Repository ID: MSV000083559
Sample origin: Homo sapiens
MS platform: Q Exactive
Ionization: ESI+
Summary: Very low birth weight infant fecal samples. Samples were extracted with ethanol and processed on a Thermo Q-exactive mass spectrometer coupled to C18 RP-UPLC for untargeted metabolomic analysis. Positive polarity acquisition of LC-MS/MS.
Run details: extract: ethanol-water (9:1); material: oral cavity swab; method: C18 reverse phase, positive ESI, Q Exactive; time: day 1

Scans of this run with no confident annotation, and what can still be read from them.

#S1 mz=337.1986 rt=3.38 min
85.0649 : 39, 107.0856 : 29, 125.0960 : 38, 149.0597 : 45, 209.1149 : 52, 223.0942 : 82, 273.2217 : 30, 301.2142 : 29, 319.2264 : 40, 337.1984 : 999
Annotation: Tentative composition C19H29O5+. A better scan would help confirm this.
Peak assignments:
  337.1984 C19H29O5+ (precursor)
  149.0597 C9H9O2+ (loss of C10H20O3)
  125.0960 C8H13O+
  107.0856 C8H11+
  85.0649 C5H9O+

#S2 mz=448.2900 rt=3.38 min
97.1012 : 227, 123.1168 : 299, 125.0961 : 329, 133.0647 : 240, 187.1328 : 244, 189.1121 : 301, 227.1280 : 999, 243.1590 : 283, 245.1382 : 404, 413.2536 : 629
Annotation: Tentative composition C22H42NO8+.
Peak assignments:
  413.2536 C22H37O7+ (loss of H2O + NH3)
  245.1382 C12H21O5+
  243.1590 C13H23O4+
  227.1280 C12H19O4+
  189.1121 C9H17O4+
  187.1328 C10H19O3+
  133.0647 C9H9O+
  125.0961 C8H13O+
  123.1168 C9H15+
  97.1012 C7H13+

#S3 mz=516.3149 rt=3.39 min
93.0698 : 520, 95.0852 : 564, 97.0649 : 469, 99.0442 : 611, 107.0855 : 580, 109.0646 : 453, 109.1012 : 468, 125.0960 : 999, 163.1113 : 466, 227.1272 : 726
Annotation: Tentative composition C26H46NO9+.
Structure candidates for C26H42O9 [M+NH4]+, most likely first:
  Pseudomonic acid D, CC(=CC(=O)OCCCCC=CCCC(=O)O)CC1OCC(CC2OC2C(C)C(C)O)C(O)C1O 43%
  something else 57%
Peak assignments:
  227.1272 C12H19O4+
  163.1113 C11H15O+
  125.0960 C8H13O+
  109.1012 C8H13+
  109.0646 C7H9O+
  107.0855 C8H11+
  99.0442 C5H7O2+
  97.0649 C6H9O+
  95.0852 C7H11+
  93.0698 C7H9+

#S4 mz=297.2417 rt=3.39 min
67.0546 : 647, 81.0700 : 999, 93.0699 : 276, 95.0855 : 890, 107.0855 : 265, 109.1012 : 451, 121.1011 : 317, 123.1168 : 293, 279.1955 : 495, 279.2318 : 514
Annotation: A weak lead: FA 18:1;O2, C18H34O4, [M+H-H2O]+.
Peak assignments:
  279.2318 C18H31O2+ (loss of H2O)
  123.1168 C9H15+ (loss of C9H18O3)
  121.1011 C9H13+ (loss of C9H20O3)
  109.1012 C8H13+ (loss of C10H20O3)
  107.0855 C8H11+ (loss of C10H22O3)
  95.0855 C7H11+
  93.0699 C7H9+
  81.0700 C6H9+
  67.0546 C5H7+

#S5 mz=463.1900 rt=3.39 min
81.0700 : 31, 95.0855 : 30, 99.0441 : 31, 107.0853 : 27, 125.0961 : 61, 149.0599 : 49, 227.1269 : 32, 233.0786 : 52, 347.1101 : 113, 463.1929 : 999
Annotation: Tentative composition C22H32NaO9+. A better scan would help confirm this.
Peak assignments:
  463.1929 C22H32NaO9+ (precursor)
  347.1101 C16H20NaO7+ (loss of C6H12O2)
  233.0786 C11H14NaO4+
  149.0599 C9H9O2+
  125.0961 C8H13O+
  107.0853 C8H11+
  99.0441 C5H7O2+
  95.0855 C7H11+
  81.0700 C6H9+

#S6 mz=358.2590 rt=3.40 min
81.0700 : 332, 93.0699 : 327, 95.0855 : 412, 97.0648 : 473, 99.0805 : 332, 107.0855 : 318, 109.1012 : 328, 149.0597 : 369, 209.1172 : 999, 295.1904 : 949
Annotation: Tentative composition C19H36NO5+.
Peak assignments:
  295.1904 C17H27O4+ (loss of C2H9NO)
  149.0597 C9H9O2+
  109.1012 C8H13+
  107.0855 C8H11+
  99.0805 C6H11O+
  97.0648 C6H9O+
  95.0855 C7H11+
  93.0699 C7H9+
  81.0700 C6H9+

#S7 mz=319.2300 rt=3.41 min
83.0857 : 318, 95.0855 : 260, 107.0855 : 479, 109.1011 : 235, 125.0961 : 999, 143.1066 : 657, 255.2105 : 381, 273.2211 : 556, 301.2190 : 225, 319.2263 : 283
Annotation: Neutral losses: H2O to 301.2190. By mass alone: 109.1011 C8H13+, 107.0855 C8H11+, 95.0855 C7H11+, 83.0857 C6H11+.

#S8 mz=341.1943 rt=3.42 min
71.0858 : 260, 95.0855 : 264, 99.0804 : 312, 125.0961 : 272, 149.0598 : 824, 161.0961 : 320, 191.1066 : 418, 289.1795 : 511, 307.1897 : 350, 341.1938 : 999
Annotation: Tentative composition C18H29O6+. A better scan would help confirm this.
Structure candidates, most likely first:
  9-[(8-carboxyoctanoyl)oxy]-9-oxononanoic acid, O=C(O)CCCCCCCC(=O)OC(=O)CCCCCCCC(=O)O as [M+H-H2O]+ 6%
  O=C1CCCCCCCC(=O)OC(=O)CCCCCCCC(=O)O1 as [M+H]+ (in silico) 5%
  something else 89%
Peak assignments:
  341.1938 C18H29O6+ (precursor)
  191.1066 C12H15O2+ (loss of C6H14O4)
  161.0961 C11H13O+ (loss of C7H16O5)
  149.0598 C9H9O2+ (loss of C9H20O4)
  125.0961 C8H13O+
  99.0804 C6H11O+
  95.0855 C7H11+
  71.0858 C5H11+

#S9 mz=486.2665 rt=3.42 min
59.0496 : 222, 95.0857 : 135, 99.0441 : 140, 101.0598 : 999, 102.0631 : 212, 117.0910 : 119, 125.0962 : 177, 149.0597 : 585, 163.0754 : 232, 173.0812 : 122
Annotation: By mass alone: 95.0857 C7H11+, 59.0496 C3H7O+. Formula candidates: C28H40NO4S+ (94% of fragment height).

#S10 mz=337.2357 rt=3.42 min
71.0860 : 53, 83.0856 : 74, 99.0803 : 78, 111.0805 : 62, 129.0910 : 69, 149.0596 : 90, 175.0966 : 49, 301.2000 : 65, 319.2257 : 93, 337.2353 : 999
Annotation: Tentative composition C18H34NaO4+.
Peak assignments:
  337.2353 C18H34NaO4+ (precursor)
  319.2257 C18H32NaO3+ (loss of H2O)
  175.0966 C8H15O4+ (loss of C10H19Na)
  129.0910 C7H13O2+
  111.0805 C7H11O+
  99.0803 C6H11O+
  83.0856 C6H11+
  71.0860 C5H11+

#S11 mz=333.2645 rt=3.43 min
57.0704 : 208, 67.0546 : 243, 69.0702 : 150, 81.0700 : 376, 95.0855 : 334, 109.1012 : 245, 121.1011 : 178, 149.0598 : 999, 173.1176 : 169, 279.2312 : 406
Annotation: The ion is C18H37O5+. Class: Fatty Acyls.
Peak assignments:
  279.2312 C18H31O2+ (loss of 3 H2O)
  173.1176 C9H17O3+ (loss of C9H20O2)
  121.1011 C9H13+
  109.1012 C8H13+
  95.0855 C7H11+
  81.0700 C6H9+
  69.0702 C5H9+
  67.0546 C5H7+
  57.0704 C4H9+

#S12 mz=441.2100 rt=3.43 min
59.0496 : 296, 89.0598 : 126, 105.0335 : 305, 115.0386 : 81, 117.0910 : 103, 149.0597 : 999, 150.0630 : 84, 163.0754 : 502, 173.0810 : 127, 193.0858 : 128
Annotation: Tentative composition C22H33O9+.
Peak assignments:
  193.0858 C11H13O3+
  173.0810 C8H13O4+
  163.0754 C10H11O2+
  149.0597 C9H9O2+
  117.0910 C6H13O2+
  115.0386 C5H7O3+
  105.0335 C7H5O+
  89.0598 C4H9O2+
  59.0496 C3H7O+

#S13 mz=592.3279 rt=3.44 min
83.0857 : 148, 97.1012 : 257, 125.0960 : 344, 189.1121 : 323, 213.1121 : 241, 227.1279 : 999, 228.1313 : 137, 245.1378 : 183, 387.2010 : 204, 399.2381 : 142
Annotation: Tentative composition C28H50NO12+.
Peak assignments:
  399.2381 C21H35O7+ (loss of C7H15NO5)
  387.2010 C19H31O8+
  245.1378 C12H21O5+
  227.1279 C12H19O4+
  213.1121 C11H17O4+
  189.1121 C9H17O4+
  125.0960 C8H13O+
  97.1012 C7H13+
  83.0857 C6H11+

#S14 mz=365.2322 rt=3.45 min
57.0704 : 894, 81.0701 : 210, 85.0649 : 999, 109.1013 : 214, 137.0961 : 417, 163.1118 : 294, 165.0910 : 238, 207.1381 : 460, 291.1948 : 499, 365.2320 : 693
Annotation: The ion is C21H33O5+. A better scan would help confirm this.
Peak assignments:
  365.2320 C21H33O5+ (precursor)
  291.1948 C18H27O3+ (loss of C3H6O2)
  207.1381 C13H19O2+ (loss of C8H14O3)
  165.0910 C10H13O2+
  163.1118 C11H15O+
  137.0961 C9H13O+
  109.1013 C8H13+
  85.0649 C5H9O+
  81.0701 C6H9+
  57.0704 C4H9+

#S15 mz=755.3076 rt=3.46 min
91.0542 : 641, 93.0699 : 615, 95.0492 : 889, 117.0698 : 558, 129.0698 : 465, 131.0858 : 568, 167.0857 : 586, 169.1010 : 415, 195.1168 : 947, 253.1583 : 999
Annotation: Tentative composition C34H52NaO17+. This ion alone may not settle the call.
Peak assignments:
  253.1583 C18H21O+
  195.1168 C15H15+
  169.1010 C13H13+
  167.0857 C13H11+
  131.0858 C10H11+
  129.0698 C10H9+
  117.0698 C9H9+
  95.0492 C6H7O+
  93.0699 C7H9+
  91.0542 C7H7+
